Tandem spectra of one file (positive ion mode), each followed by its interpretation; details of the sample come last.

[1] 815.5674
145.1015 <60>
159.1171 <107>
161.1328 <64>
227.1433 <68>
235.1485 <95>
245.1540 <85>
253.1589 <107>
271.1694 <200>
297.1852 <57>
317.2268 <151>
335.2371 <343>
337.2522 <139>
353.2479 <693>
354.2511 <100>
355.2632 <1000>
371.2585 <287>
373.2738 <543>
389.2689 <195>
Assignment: Small ions: 161.1328 C12H17+, 159.1171 C12H15+, 145.1015 C11H13+. Retention 407 s.

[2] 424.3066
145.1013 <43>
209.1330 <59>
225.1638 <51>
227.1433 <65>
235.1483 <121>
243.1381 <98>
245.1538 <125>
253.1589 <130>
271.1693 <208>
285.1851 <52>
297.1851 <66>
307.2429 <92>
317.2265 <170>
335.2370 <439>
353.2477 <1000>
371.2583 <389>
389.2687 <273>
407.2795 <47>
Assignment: Tentatively 7-Ketodeoxycholic acid, CC(CCC(=O)O)C1CCC2C3C(=O)CC4CC(O)CCC4(C)C3CC(O)C12C (C24H38O5, [M+NH4]+). (p = 0.66). Retention 408 s.
Peak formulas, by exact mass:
145.1013: C11H13+
209.1330: C16H17+
225.1638: C17H21+ loss of C7H21NO5
227.1433: C16H19O+ loss of C8H23NO4
307.2429: C23H31+ loss of CH11NO5
335.2370: C24H31O+ loss of H11NO4
353.2477: C24H33O2+ loss of H9NO3
371.2583: C24H35O3+ loss of 2 H2O + NH3
389.2687: C24H37O4+ loss of H2O + NH3
407.2795: C24H39O5+ loss of NH3
Structure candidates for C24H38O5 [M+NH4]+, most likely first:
7-Ketodeoxycholic acid, CC(CCC(=O)O)C1CCC2C3C(=O)CC4CC(O)CCC4(C)C3CC(O)C12C (66%)
not listed (34%)

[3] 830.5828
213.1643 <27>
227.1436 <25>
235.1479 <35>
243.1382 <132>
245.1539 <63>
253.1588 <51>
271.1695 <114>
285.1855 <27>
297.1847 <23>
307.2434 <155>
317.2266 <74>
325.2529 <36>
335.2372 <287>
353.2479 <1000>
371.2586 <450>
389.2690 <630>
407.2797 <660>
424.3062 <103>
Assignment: [2M+NH4]+ of C24H38O5; a weak lead is 3-Dehydrocholic acid, CC(CCC(=O)O)C1CCC2C3C(O)CC4CC(=O)CCC4(C)C3CC(O)C12C or something close to it. This ion alone may not settle the call. (p = 0.55). Retention 408 s.
Peak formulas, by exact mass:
243.1382: C16H19O2+
245.1539: C16H21O2+
253.1588: C18H21O+
271.1695: C18H23O2+
307.2434: C23H31+
317.2266: C24H29+
335.2372: C24H31O+
353.2479: C24H33O2+
371.2586: C24H35O3+
389.2690: C24H37O4+
407.2797: C24H39O5+
424.3062: C24H42NO5+

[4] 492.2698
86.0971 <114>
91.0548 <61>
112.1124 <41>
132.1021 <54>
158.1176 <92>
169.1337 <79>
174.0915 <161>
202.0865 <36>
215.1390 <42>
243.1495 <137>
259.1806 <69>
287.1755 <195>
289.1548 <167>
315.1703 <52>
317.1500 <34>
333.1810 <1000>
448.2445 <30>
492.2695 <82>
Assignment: Tentative composition C25H38N3O7+. (p = 0.52). Retention 412 s.
Peak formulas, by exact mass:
86.0971: C5H12N+
91.0548: C7H7+
112.1124: C7H14N+
132.1021: C6H14NO2+
158.1176: C8H16NO2+
169.1337: C9H17N2O+
174.0915: C11H12NO+
215.1390: C10H19N2O3+
243.1495: C15H19N2O+
259.1806: C16H23N2O+
287.1755: C17H23N2O2+
289.1548: C16H21N2O3+
315.1703: C18H23N2O3+ loss of C7H15NO4
333.1810: C18H25N2O4+ loss of C7H13NO3
492.2695: precursor

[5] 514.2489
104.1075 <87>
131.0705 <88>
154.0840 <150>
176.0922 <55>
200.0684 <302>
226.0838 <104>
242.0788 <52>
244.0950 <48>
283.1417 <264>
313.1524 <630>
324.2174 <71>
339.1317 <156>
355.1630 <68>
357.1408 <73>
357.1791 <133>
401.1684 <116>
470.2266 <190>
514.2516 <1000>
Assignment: Small ions: 131.0705 C6H11O3+, 104.1075 C5H14NO+. Retention 413 s.

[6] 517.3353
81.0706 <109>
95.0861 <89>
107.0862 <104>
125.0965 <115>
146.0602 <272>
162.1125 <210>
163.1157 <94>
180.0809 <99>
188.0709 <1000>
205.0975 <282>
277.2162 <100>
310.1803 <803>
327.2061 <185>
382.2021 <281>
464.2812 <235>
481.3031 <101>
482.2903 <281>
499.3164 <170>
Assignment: Small ions: 125.0965 C8H13O+, 107.0862 C8H11+, 95.0861 C7H11+, 81.0706 C6H9+. Retention 414 s.

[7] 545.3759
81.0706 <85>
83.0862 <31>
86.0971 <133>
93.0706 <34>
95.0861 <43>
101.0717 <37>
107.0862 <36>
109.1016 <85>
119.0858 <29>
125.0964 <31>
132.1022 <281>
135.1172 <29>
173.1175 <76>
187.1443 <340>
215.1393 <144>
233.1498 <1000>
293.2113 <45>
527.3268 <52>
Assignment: Small ions: 132.1022 C6H14NO2+, 109.1016 C8H13+, 86.0971 C5H12N+, 81.0706 C6H9+. Retention 416 s.

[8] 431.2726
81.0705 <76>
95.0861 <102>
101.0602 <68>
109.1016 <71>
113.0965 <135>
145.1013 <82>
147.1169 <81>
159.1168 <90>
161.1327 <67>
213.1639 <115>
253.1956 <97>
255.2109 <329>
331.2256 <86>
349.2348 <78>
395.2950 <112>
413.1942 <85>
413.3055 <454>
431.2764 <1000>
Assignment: Precursor loses HCl to 395.2950. Small ions: 161.1327 C12H17+, 159.1168 C12H15+, 147.1169 C11H15+, 145.1013 C11H13+, 113.0965 C7H13O+, 109.1016 C8H13+, 101.0602 C5H9O2+, 95.0861 C7H11+, 81.0705 C6H9+. Retention 416 s.

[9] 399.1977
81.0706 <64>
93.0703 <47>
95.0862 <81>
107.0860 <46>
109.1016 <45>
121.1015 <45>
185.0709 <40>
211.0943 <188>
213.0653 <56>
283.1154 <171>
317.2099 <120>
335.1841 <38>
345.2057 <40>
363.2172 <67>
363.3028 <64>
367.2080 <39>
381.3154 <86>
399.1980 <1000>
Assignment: Small ions: 121.1015 C9H13+, 109.1016 C8H13+, 107.0860 C8H11+, 95.0862 C7H11+, 93.0703 C7H9+, 81.0706 C6H9+. Retention 416 s.

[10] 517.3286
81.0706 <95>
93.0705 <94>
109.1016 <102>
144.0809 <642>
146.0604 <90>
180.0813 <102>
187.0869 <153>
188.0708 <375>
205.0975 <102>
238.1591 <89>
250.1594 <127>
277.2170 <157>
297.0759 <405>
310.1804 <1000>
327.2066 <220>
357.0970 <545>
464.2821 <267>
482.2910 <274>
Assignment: C29H45N2O6+; most likely C29H44N2O6 as [M+H]+. No structure assigned. This scan alone may not settle the call. (p = 0.84). Retention 416 s.
Peak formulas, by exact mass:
81.0706: C6H9+
93.0705: C7H9+
109.1016: C8H13+
144.0809: C10H10N+
146.0604: C9H8NO+
180.0813: C13H10N+
187.0869: C11H11N2O+
188.0708: C11H10NO2+
205.0975: C11H13N2O2+
238.1591: C17H20N+
250.1594: C18H20N+
277.2170: C18H29O2+
310.1804: C20H24NO2+
327.2066: C20H27N2O2+ loss of C9H18O4
464.2821: C29H38NO4+ loss of 2 H2O + NH3
482.2910: C29H40NO5+ loss of H2O + NH3

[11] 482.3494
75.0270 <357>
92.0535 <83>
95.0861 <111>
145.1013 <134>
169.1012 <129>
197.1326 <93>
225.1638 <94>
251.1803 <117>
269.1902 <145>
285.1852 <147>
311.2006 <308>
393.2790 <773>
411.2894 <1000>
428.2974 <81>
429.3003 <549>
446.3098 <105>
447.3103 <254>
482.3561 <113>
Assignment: C27H48NO6+; most likely C27H44O6 as [M+NH4]+. No structure assigned. Likely class: Steroids and steroid derivatives. This scan alone may not settle the call. (p = 0.91). Retention 417 s.
Peak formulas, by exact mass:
95.0861: C7H11+
145.1013: C11H13+
169.1012: C13H13+
197.1326: C15H17+
225.1638: C17H21+
251.1803: C19H23+
393.2790: C27H37O2+ loss of H11NO4
411.2894: C27H39O3+ loss of H9NO3
429.3003: C27H41O4+ loss of 2 H2O + NH3
447.3103: C27H43O5+ loss of H2O + NH3

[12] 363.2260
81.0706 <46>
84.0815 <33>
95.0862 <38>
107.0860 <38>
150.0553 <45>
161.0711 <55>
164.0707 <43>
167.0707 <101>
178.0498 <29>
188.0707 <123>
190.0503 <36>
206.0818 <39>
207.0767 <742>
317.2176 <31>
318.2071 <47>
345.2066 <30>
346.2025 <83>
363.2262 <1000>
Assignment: Small ions: 107.0860 C8H11+, 95.0862 C7H11+, 81.0706 C6H9+. Retention 419 s.

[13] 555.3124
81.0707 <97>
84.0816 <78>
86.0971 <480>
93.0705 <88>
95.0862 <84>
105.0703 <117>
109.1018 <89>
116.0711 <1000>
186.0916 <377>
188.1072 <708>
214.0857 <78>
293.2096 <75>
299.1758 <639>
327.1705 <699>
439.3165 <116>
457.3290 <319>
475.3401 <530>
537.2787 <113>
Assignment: Small ions: 116.0711 C5H10NO2+, 109.1018 C8H13+, 105.0703 C8H9+, 95.0862 C7H11+, 93.0705 C7H9+, 86.0971 C5H12N+, 84.0816 C5H10N+, 81.0707 C6H9+. Often a marker: 86.0971 (leucine or isoleucine immonium); isomers are possible. Retention 419 s.

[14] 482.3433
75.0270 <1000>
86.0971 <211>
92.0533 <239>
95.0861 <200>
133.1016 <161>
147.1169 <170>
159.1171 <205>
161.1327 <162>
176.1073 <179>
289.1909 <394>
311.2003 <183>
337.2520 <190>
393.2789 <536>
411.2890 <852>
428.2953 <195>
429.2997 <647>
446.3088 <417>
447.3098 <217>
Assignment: Small ions: 161.1327 C12H17+, 159.1171 C12H15+, 147.1169 C11H15+, 133.1016 C10H13+, 95.0861 C7H11+, 86.0971 C5H12N+. Often a marker: 86.0971 (leucine or isoleucine immonium); isomers are possible. Retention 419 s.

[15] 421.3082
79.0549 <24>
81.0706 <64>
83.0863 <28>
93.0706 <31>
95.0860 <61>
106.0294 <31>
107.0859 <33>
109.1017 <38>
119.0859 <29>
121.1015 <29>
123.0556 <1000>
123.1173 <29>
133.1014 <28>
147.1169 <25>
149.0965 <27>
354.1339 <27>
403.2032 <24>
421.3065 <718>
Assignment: Small ions: 123.0556 C6H7N2O+, 95.0860 C7H11+, 81.0706 C6H9+. Ranked ion formulas (unconfirmed): C24H41N2O4+ 0.13. Retention 420 s.

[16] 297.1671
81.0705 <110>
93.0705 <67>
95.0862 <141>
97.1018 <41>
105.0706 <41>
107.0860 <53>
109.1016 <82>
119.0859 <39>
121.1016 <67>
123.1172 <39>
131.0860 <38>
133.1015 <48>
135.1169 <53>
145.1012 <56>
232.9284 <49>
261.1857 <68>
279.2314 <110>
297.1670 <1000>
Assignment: C14H26NaO5+; most likely C14H26O5 as [M+Na]+. No structure assigned. This ion alone may not settle the call. (p = 0.82). Retention 421 s.
Peak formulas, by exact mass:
81.0705: C6H9+
93.0705: C7H9+
95.0862: C7H11+
97.1018: C7H13+
105.0706: C8H9+ loss of C6H17NaO5
107.0860: C8H11+ loss of C6H15NaO5
109.1016: C8H13+ loss of C6H13NaO5
119.0859: C9H11+ loss of C5H15NaO5
121.1016: C9H13+ loss of C5H13NaO5
123.1172: C9H15+ loss of C5H11NaO5
131.0860: C10H11+ loss of C4H15NaO5
133.1015: C10H13+ loss of C4H13NaO5
135.1169: C10H15+ loss of C4H11NaO5
145.1012: C11H13+ loss of C3H13NaO5
297.1670: precursor

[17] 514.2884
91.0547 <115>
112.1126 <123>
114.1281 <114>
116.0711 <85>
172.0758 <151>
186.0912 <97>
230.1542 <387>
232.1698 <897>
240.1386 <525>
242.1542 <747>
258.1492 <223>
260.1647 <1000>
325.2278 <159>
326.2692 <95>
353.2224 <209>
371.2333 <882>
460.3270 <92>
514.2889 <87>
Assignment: Small ions: 116.0711 C5H10NO2+, 114.1281 C7H16N+, 112.1126 C7H14N+, 91.0547 C7H7+. Ranked ion formulas (unconfirmed): C24H46NNaO7P+ 0.26. Retention 422 s.

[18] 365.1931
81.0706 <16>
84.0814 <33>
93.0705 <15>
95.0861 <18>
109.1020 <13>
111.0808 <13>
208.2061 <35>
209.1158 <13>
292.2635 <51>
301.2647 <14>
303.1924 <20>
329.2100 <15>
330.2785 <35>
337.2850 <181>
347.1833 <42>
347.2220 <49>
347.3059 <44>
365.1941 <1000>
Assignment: Precursor loses H2O to 347.1833. Small ions: 111.0808 C7H11O+, 109.1020 C8H13+, 95.0861 C7H11+, 93.0705 C7H9+, 84.0814 C5H10N+, 81.0706 C6H9+. Often a marker: 84.0814 (lysine or pipecolate immonium); isomers are possible. Retention 422 s.

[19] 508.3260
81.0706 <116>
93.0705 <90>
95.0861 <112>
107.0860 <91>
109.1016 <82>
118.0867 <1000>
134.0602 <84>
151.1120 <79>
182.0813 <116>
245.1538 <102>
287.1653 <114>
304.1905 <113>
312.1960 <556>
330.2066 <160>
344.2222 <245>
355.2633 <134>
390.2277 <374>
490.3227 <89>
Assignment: Small ions: 151.1120 C10H15O+, 118.0867 C5H12NO2+, 109.1016 C8H13+, 107.0860 C8H11+, 95.0861 C7H11+, 93.0705 C7H9+, 81.0706 C6H9+. Retention 423 s.

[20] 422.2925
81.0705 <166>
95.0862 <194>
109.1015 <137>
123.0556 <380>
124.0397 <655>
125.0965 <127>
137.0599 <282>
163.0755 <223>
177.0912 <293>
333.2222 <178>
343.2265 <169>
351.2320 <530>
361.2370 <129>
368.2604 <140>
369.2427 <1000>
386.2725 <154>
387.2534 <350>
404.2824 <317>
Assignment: Tentative composition C24H40NO5+. This scan alone may not settle the call. (p = 0.69). Retention 423 s.
Peak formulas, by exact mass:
81.0705: C6H9+
95.0862: C7H11+
109.1015: C8H13+
125.0965: C8H13O+
137.0599: C8H9O2+
163.0755: C10H11O2+
177.0912: C11H13O2+
333.2222: C24H29O+ loss of H11NO4
343.2265: C22H31O3+ loss of C2H9NO2
351.2320: C24H31O2+ loss of H9NO3
361.2370: C22H33O4+ loss of C2H7NO
368.2604: C24H34NO2+ loss of 3 H2O
369.2427: C24H33O3+ loss of 2 H2O + NH3
387.2534: C24H35O4+ loss of H2O + NH3

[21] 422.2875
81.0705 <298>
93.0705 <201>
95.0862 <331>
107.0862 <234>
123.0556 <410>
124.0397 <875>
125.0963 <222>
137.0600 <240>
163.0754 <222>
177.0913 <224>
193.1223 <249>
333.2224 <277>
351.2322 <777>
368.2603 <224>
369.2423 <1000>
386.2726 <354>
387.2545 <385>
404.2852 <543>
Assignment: Small ions: 125.0963 C8H13O+, 124.0397 C6H6NO2+, 123.0556 C6H7N2O+, 107.0862 C8H11+, 95.0862 C7H11+, 93.0705 C7H9+, 81.0705 C6H9+. Retention 424 s.

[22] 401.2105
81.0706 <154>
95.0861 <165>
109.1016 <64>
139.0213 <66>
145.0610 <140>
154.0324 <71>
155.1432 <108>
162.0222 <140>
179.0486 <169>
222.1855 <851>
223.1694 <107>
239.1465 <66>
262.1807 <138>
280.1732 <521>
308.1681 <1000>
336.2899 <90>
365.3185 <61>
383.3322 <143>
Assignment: C19H33N2O5S+; most likely C19H32N2O5S as [M+H]+. No structure assigned. Likely class: Carboxylic acids and derivatives. (p = 0.80). Retention 424 s.
Peak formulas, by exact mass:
81.0706: C6H9+
95.0861: C7H11+
109.1016: C8H13+
139.0213: C7H7OS+
145.0610: C5H9N2O3+
154.0324: C7H8NOS+
155.1432: C10H19O+
162.0222: C5H8NO3S+
222.1855: C14H24NO+ loss of C5H9NO4S
223.1694: C14H23O2+ loss of C5H10N2O3S
239.1465: C14H23OS+ loss of C5H10N2O4
262.1807: C16H24NO2+ loss of C3H9NO3S
280.1732: C16H26NOS+ loss of C3H7NO4
308.1681: C17H26NO2S+ loss of C2H7NO3

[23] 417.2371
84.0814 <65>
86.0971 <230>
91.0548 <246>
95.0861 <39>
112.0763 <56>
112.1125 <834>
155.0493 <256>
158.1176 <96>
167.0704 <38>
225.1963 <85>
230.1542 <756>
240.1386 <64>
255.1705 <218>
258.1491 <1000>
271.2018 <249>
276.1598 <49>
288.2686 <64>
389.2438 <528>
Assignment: Precursor loses CO to 389.2438. Small ions: 112.1125 C7H14N+, 112.0763 C6H10NO+, 91.0548 C7H7+, 86.0971 C5H12N+, 84.0814 C5H10N+. Often a marker: 91.0548 (benzyl or tropylium), 86.0971 (leucine or isoleucine immonium); isomers are possible. Ranked ion formulas (unconfirmed): C23H33N2O5+ 0.29. Retention 424 s.

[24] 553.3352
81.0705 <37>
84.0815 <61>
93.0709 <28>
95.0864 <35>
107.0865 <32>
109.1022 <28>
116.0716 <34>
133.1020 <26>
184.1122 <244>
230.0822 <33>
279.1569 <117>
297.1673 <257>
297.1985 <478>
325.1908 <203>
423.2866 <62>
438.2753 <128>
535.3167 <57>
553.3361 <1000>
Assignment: Small ions: 133.1020 C10H13+, 95.0864 C7H11+, 84.0815 C5H10N+, 81.0705 C6H9+. Retention 427 s.

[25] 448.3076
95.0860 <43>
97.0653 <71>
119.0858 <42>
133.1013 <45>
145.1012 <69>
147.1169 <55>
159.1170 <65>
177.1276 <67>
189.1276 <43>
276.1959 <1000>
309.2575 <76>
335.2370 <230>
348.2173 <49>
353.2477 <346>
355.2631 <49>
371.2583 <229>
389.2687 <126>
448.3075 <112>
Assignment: C26H42NO5+; most likely C26H41NO5 as [M+H]+. No structure assigned. This scan alone may not settle the call. (p = 0.71). Retention 427 s.
Peak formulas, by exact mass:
95.0860: C7H11+
97.0653: C6H9O+
119.0858: C9H11+
133.1013: C10H13+
145.1012: C11H13+
147.1169: C11H15+
159.1170: C12H15+
177.1276: C12H17O+
189.1276: C13H17O+
276.1959: C17H26NO2+ loss of C9H16O3
309.2575: C23H33+ loss of C3H9NO5
335.2370: C24H31O+ loss of C2H11NO4
348.2173: C20H30NO4+ loss of C6H12O
353.2477: C24H33O2+ loss of C2H9NO3
355.2631: C24H35O2+ loss of C2H7NO3
371.2583: C24H35O3+ loss of C2H7NO2
389.2687: C24H37O4+ loss of C2H5NO
448.3075: precursor

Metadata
Sample origin: Mus musculus
Acquired on: Q Exactive
Study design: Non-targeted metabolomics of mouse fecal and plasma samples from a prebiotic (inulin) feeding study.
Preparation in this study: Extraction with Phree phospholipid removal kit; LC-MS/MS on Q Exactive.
Extract: Phree phospholipid removal kit
Material: feces
Treatment: inulin prebiotic
Dataset: Plasma and Fecal Samples
Keywords: metabolomics, plasma
MassIVE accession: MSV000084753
